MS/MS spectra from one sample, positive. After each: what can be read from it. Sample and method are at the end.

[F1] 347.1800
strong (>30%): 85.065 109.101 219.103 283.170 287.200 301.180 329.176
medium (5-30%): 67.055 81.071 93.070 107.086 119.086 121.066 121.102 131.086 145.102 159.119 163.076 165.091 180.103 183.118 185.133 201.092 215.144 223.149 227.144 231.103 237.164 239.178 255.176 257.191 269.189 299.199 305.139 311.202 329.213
Fragments with one fitting formula: 145.102 C11H13+, 131.086 C10H11+, 121.102 C9H13+, 121.066 C8H9O+, 119.086 C9H11+, 109.101 C8H13+, 107.086 C8H11+, 93.070 C7H9+, 85.065 C5H9O+, 81.071 C6H9+, 67.055 C5H7+. Observed at 4.5 min.

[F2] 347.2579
strong (>30%): 109.102 [C8H13+] 119.086 [C9H11+] 147.117 [C11H15+] 161.133 [C12H17+] 255.175 255.209 283.170 301.180 328.236 329.247 [C22H33O2+]
medium (5-30%): 81.070 [C6H9+] 85.065 [C5H9O+] 91.054 [C7H7+] 93.070 [C7H9+] 95.086 [C7H11+] 107.086 [C8H11+] 121.102 [C9H13+] 133.102 [C10H13+] 135.117 [C10H15+] 145.102 [C11H13+] 149.133 [C11H17+] 157.103 159.117 [C12H15+] 167.108 [C10H15O2+] 171.117 [C13H15+] 173.133 [C13H17+] 180.102 188.799 209.132 237.164 253.194 254.198 303.193 311.200 329.176 347.261 [precursor]
The ion is C22H35O3+. Observed at 4.5 min.

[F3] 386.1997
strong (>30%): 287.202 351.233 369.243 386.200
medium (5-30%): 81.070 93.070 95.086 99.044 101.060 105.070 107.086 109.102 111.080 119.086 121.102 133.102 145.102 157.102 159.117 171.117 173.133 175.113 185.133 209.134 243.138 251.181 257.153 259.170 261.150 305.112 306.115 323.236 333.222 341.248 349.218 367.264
Fragments with one fitting formula: 173.133 C13H17+, 171.117 C13H15+, 159.117 C12H15+, 157.102 C12H13+, 145.102 C11H13+, 133.102 C10H13+, 121.102 C9H13+, 119.086 C9H11+, 111.080 C7H11O+, 109.102 C8H13+, 107.086 C8H11+, 105.070 C8H9+, 101.060 C5H9O2+, 99.044 C5H7O2+, 95.086 C7H11+, 93.070 C7H9+, 81.070 C6H9+. Observed at 4.4 min.

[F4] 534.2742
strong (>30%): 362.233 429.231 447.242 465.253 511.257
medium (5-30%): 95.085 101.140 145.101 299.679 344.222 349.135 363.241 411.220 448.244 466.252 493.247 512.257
Fragments with one fitting formula: 145.101 C11H13+, 95.085 C7H11+. Observed at 4.5 min.

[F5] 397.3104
strong (>30%): 95.086 [C7H11+] 107.086 [C8H11+] 109.101 [C8H13+] 379.302 397.313 [precursor]
medium (5-30%): 69.071 [C5H9+] 81.070 [C6H9+] 83.086 [C6H11+] 85.065 [C5H9O+] 93.070 [C7H9+] 105.070 [C8H9+] 119.086 [C9H11+] 121.102 [C9H13+] 123.117 [C9H15+] 125.097 [C8H13O+] 127.112 [C8H15O+] 133.102 [C10H13+] 135.118 [C10H15+] 143.086 [C11H11+] 145.102 [C11H13+] 147.117 [C11H15+] 157.102 [C12H13+] 159.117 [C12H15+] 171.117 [C13H15+] 173.133 [C13H17+] 185.134 [C14H17+] 197.133 [C15H17+] 199.149 [C15H19+] 211.149 [C16H19+] 213.164 [C16H21+] 251.180 [C19H23+] 253.197 281.227 [C21H29+] 355.190 356.193 361.293
The ion is C27H41O2+. Observed at 4.4 min.
Chance of each structure for C27H44O4 [M+H-2H2O]+: 0.07 Calcitetrol, C=C1C(=CC=C2CCCC3(C)C2CCC3C(C)CCC(O)C(C)(C)O)CC(O)CC1O; 0.03 CC(CCC(O)C(C)(C)O)C1CCC2C3C(=O)CC4CC(=O)CCC4(C)C3CCC12C; 0.90 other

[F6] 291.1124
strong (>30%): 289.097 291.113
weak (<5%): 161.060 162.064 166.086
Best ion formula, uncertain: C18H15N2O2+. This scan alone may not settle the call. Observed at 4.4 min.

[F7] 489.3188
strong (>30%): 489.320 [precursor]
medium (5-30%): 80.948 95.086 [C7H11+] 109.101 [C8H13+] 119.086 [C9H11+] 447.276 448.277 471.309 [C27H44NaO5+]
weak (<5%): 69.034 [C4H5O+] 69.070 [C5H9+] 81.070 [C6H9+] 87.952 92.073 93.070 [C7H9+] 97.065 [C6H9O+] 98.990 105.070 [C8H9+] 107.086 [C8H11+] 119.144 133.102 [C10H13+] 135.117 [C10H15+] 139.111 [C9H15O+] 147.117 [C11H15+] 149.134 [C11H17+] 159.117 [C12H15+] 165.980 172.951 187.149 [C14H19+] 193.179 208.156 215.088 223.098 272.147 337.793 394.692 465.261
Likely formula C27H46O6 ([M+Na]+, ion C27H46NaO6+). This scan alone may not settle the call. Observed at 4.4 min.

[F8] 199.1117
strong (>30%): 74.097 199.112 [precursor]
medium (5-30%): 91.054 [C7H7+] 100.076 116.962 143.085 [C11H11+] 156.094 [C12H12+•] 157.102 [C12H13+]
weak (<5%): 56.029 66.006 69.906 92.058 93.070 [C7H9+] 106.884 112.072 115.964 116.970 117.960 129.071 [C10H9+] 134.973 141.069 [C11H9+] 171.118 [C13H15+] 184.088
The ion is C14H15O+. This scan alone may not settle the call. Observed at 4.4 min.

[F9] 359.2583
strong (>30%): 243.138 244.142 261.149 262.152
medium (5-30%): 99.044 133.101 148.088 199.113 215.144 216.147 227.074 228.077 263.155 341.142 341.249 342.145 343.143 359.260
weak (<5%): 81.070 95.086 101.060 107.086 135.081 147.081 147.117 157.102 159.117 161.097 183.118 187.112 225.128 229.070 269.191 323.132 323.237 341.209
Best ion formula, uncertain: C23H35O3+. Some main peaks are unassigned, so the spectrum may be mixed. Observed at 4.4 min.

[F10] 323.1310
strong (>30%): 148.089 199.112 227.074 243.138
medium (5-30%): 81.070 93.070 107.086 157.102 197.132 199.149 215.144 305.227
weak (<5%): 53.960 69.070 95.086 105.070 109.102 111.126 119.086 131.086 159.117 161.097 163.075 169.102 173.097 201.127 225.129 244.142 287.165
Ranked ion formulas (unconfirmed): C17H23O4S+ (90% of fragment height). The first would be C17H22O4S as [M+H]+. Under C17H23O4S+: fragments: 243.138 C16H19O2+, 227.074 C11H15O3S+, 215.144 C15H19O+, 201.127 C14H17O+, 199.149 C15H19+, 199.112 C14H15O+, 197.132 C15H17+, 157.102 C12H13+, 119.086 C9H11+, 109.102 C8H13+, 107.086 C8H11+, 105.070 C8H9+, 93.070 C7H9+, 81.070 C6H9+. Observed at 4.4 min.

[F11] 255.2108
strong (>30%): 255.211 [precursor]
medium (5-30%): 81.070 [C6H9+] 93.070 [C7H9+] 95.086 [C7H11+] 105.070 [C8H9+] 107.086 [C8H11+] 109.101 [C8H13+] 131.086 [C10H11+] 145.101 [C11H13+] 147.117 [C11H15+] 159.117 [C12H15+] 171.117 [C13H15+] 173.133 [C13H17+] 199.147 209.133
weak (<5%): 55.055 [C4H7+] 67.055 [C5H7+] 83.086 [C6H11+] 91.055 [C7H7+] 119.086 [C9H11+] 121.102 [C9H13+] 133.101 [C10H13+] 135.117 [C10H15+] 143.086 [C11H11+] 149.133 [C11H17+] 157.102 [C12H13+] 161.133 [C12H17+] 167.086 175.149 [C13H19+] 185.133 [C14H17+] 213.166 227.180 [C17H23+] 232.927 234.787
The ion is C19H27+. Observed at 4.5 min.

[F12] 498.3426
strong (>30%): 391.264 409.274 [C27H37O3+] 427.288 445.295 [C27H41O5+]
medium (5-30%): 50.054 92.898 93.070 [C7H9+] 95.086 [C7H11+] 109.101 [C8H13+] 119.085 [C9H11+] 131.086 [C10H11+] 133.102 [C10H13+] 136.147 145.101 [C11H13+] 157.101 [C12H13+] 163.113 [C11H15O+] 229.157 233.158 249.163 [C19H21+] 267.175 [C19H23O+]
Best ion formula, uncertain: C27H48NO7+. Observed at 4.4 min.

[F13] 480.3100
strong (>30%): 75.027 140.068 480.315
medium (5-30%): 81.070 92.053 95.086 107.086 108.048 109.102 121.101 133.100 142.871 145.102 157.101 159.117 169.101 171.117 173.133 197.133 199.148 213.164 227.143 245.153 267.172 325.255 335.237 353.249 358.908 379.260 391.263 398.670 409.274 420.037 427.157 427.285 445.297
Fragments with one fitting formula: 173.133 C13H17+, 171.117 C13H15+, 169.101 C13H13+, 159.117 C12H15+, 157.101 C12H13+, 145.102 C11H13+, 121.101 C9H13+, 109.102 C8H13+, 107.086 C8H11+, 95.086 C7H11+, 81.070 C6H9+. Observed at 4.4 min.

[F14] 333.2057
strong (>30%): 107.086 [C8H11+] 109.101 [C8H13+] 147.117 [C11H15+] 269.191 [C19H25O+] 287.200 [C19H27O2+] 297.221 315.196 [C20H27O3+] 315.233 333.207 [precursor]
medium (5-30%): 81.070 [C6H9+] 93.070 [C7H9+] 95.086 [C7H11+] 105.070 [C8H9+] 119.086 [C9H11+] 121.101 [C9H13+] 131.086 [C10H11+] 133.101 [C10H13+] 135.117 [C10H15+] 145.101 [C11H13+] 147.081 [C10H11O+] 149.133 [C11H17+] 157.102 [C12H13+] 159.117 [C12H15+] 161.133 [C12H17+] 171.117 [C13H15+] 173.133 [C13H17+] 175.112 [C12H15O+] 197.133 [C15H17+] 199.149 [C15H19+] 209.133 211.148 [C16H19+] 251.180 [C19H23+] 253.195 [C19H25+] 255.211 [C19H27+] 271.207 [C19H27O+] 279.212
Best ion formula, uncertain: C20H29O4+. Observed at 4.5 min.

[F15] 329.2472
strong (>30%): 237.164 255.211 [C19H27+] 283.170 329.246 [precursor]
medium (5-30%): 81.070 [C6H9+] 85.065 [C5H9O+] 93.070 [C7H9+] 95.086 [C7H11+] 107.086 [C8H11+] 109.102 [C8H13+] 119.086 [C9H11+] 121.102 [C9H13+] 131.086 [C10H11+] 133.102 [C10H13+] 135.117 [C10H15+] 145.101 [C11H13+] 147.117 [C11H15+] 149.133 [C11H17+] 157.101 [C12H13+] 159.117 [C12H15+] 161.133 [C12H17+] 169.101 [C13H13+] 173.133 [C13H17+] 175.148 [C13H19+] 181.101 189.092 [C12H13O2+] 193.123 [C12H17O2+] 195.117 203.107 [C13H15O2+] 227.107 238.167 269.191 [C19H25O+] 284.174 311.201 311.236 [C22H31O+]
weak (<5%): 143.086 [C11H11+]
Best ion formula, uncertain: C22H33O2+. The call may need more than this one scan. Observed at 4.4 min.

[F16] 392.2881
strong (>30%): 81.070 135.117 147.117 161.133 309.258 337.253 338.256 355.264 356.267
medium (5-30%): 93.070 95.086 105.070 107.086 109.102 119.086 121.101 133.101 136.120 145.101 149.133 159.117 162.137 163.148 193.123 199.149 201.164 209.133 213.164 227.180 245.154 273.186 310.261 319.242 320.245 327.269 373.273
Likely 12-Ketolithocholic acid, CC(CCC(=O)O)C1CCC2C3CCC4CC(O)CCC4(C)C3CC(=O)C12C or a close isomer (C24H38O4, [M+H]+). Likely class: Steroids and steroid derivatives. What was isolated is the M+1 isotope of that ion. Observed at 4.4 min.

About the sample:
Sample origin: Rattus norvegicus
Instrument: Q Exactive
Preparation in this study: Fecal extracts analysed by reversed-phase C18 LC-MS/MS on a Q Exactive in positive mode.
Sample metadata: setting: normal light-dark cycle; material: feces; treatment: prebiotic diet
Study: ONR Primary - Rat - fecal
